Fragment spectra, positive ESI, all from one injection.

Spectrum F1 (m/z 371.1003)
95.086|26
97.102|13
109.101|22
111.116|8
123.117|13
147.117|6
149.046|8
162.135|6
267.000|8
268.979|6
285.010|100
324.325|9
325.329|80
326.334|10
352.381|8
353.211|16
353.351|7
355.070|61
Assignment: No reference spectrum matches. No confident formula. Small ions: 111.116 C8H15+, 97.102 C7H13+. Eluted at 34.5 min.

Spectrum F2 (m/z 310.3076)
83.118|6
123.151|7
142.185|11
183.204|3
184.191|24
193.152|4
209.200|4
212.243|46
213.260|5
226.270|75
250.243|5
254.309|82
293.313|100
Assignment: Ion formula probably C20H40NO+. A better scan would help confirm this. Much of the strong signal is not assigned to this ion. Eluted at 32.7 min.

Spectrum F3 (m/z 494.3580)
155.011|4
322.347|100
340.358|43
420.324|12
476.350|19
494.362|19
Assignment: Likely the lipid LPE O-20:1 (C25H52NO6P, [M+H]+). A better scan would help confirm this. Confidence 0.80. Eluted at 33.0 min.
Assigned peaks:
  m/z 494.362 C25H53NO6P+ (precursor)
  m/z 476.350 C25H51NO5P+ (loss of H2O)
  m/z 420.324 C22H47NO4P+ (loss of C3H6O2)
  m/z 340.358 C22H46NO+
  m/z 322.347 C22H44N+

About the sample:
Species: Homo sapiens
Acquired on: LTQ Orbitrap Velos
Study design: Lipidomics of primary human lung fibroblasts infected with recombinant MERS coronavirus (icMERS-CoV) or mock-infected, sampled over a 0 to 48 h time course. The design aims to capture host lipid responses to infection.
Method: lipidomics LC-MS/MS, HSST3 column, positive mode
Material: primary lung fibroblasts
Time: 48 h
Treatment: mock infection (control)
Title: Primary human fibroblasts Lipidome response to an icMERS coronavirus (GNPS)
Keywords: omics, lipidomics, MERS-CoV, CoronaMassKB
